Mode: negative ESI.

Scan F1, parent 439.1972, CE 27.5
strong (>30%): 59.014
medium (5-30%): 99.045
Best ion formula, uncertain: C22H31O9-. Class: Prenol lipids. (p = 0.68).
Peaks: 99.045 = C5H7O2- | 59.014 = C2H3O2-

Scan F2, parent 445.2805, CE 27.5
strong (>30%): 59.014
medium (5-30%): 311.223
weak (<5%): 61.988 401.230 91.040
Best ion formula, uncertain: C23H41O8-. (p = 0.73).
Peaks: 311.223 = C18H31O4- | 59.014 = C2H3O2-

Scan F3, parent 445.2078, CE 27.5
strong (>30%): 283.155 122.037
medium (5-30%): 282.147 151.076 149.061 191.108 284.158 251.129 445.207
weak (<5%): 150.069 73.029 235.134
Likely formula C21H34O10 ([M-H]-, ion C21H33O10-).

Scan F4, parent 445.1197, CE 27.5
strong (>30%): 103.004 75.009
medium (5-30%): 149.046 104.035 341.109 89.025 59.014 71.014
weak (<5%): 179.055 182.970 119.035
Small ions: 104.035 C3H6NO3-, 103.004 C3H3O4-, 89.025 C3H5O3-, 75.009 C2H3O3-, 71.014 C3H3O2-, 59.014 C2H3O2-.

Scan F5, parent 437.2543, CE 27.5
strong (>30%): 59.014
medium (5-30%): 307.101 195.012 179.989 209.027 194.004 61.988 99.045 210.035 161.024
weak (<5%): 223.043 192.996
Composition C24H37O7-; not identified further. Much of the strong signal is not assigned to this ion.

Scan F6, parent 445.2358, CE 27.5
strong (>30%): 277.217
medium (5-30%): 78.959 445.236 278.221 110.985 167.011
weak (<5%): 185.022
Likely formula C22H39O7P ([M-H]-, ion C22H38O7P-).

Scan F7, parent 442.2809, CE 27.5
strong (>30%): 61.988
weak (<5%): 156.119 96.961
Best ion formula, uncertain: C23H40NO7-. (p = 0.86).

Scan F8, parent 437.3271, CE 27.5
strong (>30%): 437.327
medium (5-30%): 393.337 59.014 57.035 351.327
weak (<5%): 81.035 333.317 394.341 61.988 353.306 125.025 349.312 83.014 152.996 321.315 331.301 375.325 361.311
Best ion formula, uncertain: C26H45O5-. (p = 0.79).
Peaks: 437.327 = C26H45O5- (precursor) | 353.306 = C22H41O3- loss of C4H4O2 | 351.327 = C23H43O2- loss of C3H2O3 | 349.312 = C23H41O2- loss of C3H4O3 | 333.317 = C23H41O- | 125.025 = C6H5O3- | 83.014 = C4H3O2- | 81.035 = C5H5O- | 59.014 = C2H3O2- | 57.035 = C3H5O-

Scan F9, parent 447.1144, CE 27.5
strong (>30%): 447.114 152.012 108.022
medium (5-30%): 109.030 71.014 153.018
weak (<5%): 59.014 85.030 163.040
Tentatively O=C(O)c1cc(OC2OC(CO)C(O)C(O)C2OC2OCC(O)(CO)C2O)ccc1O or a related isomer (C18H24O13, [M-H]-). Class: Organooxygen compounds. (p = 0.64).
Possible structures for C18H24O13 [M-H]- (probability): 0.64 O=C(O)c1cc(OC2OC(CO)C(O)C(O)C2OC2OCC(O)(CO)C2O)ccc1O | 0.36 none of these
Peaks: 447.114 = C18H23O13- (precursor) | 152.012 = C7H4O4-• | 109.030 = C6H5O2- | 108.022 = C6H4O2-• | 85.030 = C4H5O2- | 71.014 = C3H3O2- | 59.014 = C2H3O2-

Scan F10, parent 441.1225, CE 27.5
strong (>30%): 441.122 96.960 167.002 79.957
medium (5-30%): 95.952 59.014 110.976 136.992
Best ion formula, uncertain: C20H25O9S-. (p = 0.51).
Peaks: 441.122 = C20H25O9S- (precursor) | 167.002 = C4H7O5S- | 136.992 = C3H5O4S- | 110.976 = CH3O4S- | 96.960 = HO4S- | 59.014 = C2H3O2-

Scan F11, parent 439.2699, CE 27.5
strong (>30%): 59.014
Best ion formula, uncertain: C24H39O7-. (p = 0.82).
Peaks: 59.014 = C2H3O2-

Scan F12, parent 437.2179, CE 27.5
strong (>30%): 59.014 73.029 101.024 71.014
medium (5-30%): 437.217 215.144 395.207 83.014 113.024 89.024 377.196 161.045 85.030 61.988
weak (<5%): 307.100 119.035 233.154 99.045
Best ion formula, uncertain: C23H33O8-. (p = 0.63).
Peaks: 437.217 = C23H33O8- (precursor) | 215.144 = C15H19O- | 161.045 = C6H9O5- | 119.035 = C4H7O4- | 113.024 = C5H5O3- | 101.024 = C4H5O3- | 89.024 = C3H5O3- | 85.030 = C4H5O2- | 83.014 = C4H3O2- | 73.029 = C3H5O2- | 71.014 = C3H3O2- | 59.014 = C2H3O2-

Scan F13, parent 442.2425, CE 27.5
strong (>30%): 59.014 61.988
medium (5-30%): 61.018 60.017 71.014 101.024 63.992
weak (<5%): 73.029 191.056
Candidate ion formulas, none certain: C26H36NO3S-, score 0.90. Under C26H36NO3S-: peaks explained: 101.024 C4H5O3-, 73.029 C3H5O2-, 71.014 C3H3O2-, 59.014 C2H3O2-.

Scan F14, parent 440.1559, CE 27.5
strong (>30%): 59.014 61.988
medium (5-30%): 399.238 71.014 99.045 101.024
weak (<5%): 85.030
Candidate ion formulas, none certain: C20H26NO10-, score 0.86. Under C20H26NO10-: fragments: 101.024 C4H5O3-, 99.045 C5H7O2-, 85.030 C4H5O2-, 71.014 C3H3O2-, 59.014 C2H3O2-.

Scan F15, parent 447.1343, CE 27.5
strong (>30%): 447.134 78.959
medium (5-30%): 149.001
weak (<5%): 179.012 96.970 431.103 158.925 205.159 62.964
Best ion formula, uncertain: C19H29O8P2-. (p = 0.57).
Possible structures for C19H30O8P2 [M-H]- (probability): 0.47 CC(C)(C)c1ccc(OP2(=O)OCC3(COP(=O)(O)OC3)CO2)c(C(C)(C)C)c1 | 0.53 none of these
Peaks: 447.134 = C19H29O8P2- (precursor) | 179.012 = C5H8O5P- | 149.001 = C4H6O4P- | 96.970 = H2O4P- | 78.959 = O3P-

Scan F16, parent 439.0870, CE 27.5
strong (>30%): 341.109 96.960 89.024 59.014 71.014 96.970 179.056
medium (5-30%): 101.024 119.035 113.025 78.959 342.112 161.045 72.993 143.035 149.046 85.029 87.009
Small ions: 143.035 C6H7O4-, 113.025 C5H5O3-, 101.024 C4H5O3-, 89.024 C3H5O3-, 87.009 C3H3O3-, 85.029 C4H5O2-, 72.993 C2HO3-, 71.014 C3H3O2-, 59.014 C2H3O2-.

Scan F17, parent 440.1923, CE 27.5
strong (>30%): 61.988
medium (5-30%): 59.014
Small ions: 59.014 C2H3O2-. Candidate ion formulas, none certain: C21H30NO9-, score 0.71.

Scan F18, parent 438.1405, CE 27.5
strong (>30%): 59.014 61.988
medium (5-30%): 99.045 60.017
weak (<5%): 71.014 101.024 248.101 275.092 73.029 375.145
Small ions: 99.045 C5H7O2-, 59.014 C2H3O2-.

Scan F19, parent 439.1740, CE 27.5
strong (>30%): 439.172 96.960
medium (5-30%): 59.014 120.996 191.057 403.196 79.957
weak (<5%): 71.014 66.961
Small ions: 71.014 C3H3O2-, 59.014 C2H3O2-.

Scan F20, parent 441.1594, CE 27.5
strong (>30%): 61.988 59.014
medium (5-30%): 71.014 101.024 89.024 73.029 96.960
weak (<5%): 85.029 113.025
Small ions: 101.024 C4H5O3-, 89.024 C3H5O3-, 73.029 C3H5O2-, 71.014 C3H3O2-, 59.014 C2H3O2-.

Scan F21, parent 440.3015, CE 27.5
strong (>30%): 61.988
Best ion formula, uncertain: C24H42NO6-. (p = 0.68).

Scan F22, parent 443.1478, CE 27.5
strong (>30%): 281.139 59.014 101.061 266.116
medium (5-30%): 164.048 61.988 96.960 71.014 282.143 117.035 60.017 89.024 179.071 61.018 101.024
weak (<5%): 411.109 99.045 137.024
Small ions: 101.061 C5H9O2-, 101.024 C4H5O3-, 89.024 C3H5O3-, 71.014 C3H3O2-, 59.014 C2H3O2-.

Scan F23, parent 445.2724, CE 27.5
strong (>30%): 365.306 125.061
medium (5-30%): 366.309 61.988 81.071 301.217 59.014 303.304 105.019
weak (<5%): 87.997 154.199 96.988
Losses from the precursor: HPO3 to 365.306. Small ions: 125.061 C7H9O2-, 105.019 C3H5O4-, 81.071 C6H9-, 59.014 C2H3O2-.

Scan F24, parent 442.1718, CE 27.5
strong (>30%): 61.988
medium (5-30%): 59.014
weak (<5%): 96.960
Best ion formula, uncertain: C20H28NO10-. (p = 0.53).
Peaks: 59.014 = C2H3O2-

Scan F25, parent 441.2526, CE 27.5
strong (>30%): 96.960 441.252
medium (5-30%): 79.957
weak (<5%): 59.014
Best ion formula, uncertain: C20H41O8S-. (p = 0.54).
Possible structures for C20H42O8S [M-H]- (probability): 0.08 1,1-bis(2-ethoxyethoxy)dodecyl hydrogen sulfate, CCCCCCCCCCCC(OCCOCC)(OCCOCC)OS(=O)(=O)O | 0.06 1,1,2,2-tetraethoxydodecyl hydrogen sulfate, CCCCCCCCCCC(OCC)(OCC)C(OCC)(OCC)OS(=O)(=O)O | 0.04 CCCCCCCCCCCCOCCOCCOCCOCCOS(=O)(=O)O | 0.82 none of these
Peaks: 441.252 = C20H41O8S- (precursor) | 96.960 = HO4S- | 59.014 = C2H3O2-

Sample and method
Species named by the depositors: Helianthus annuus
Instrument: Q Exactive
Data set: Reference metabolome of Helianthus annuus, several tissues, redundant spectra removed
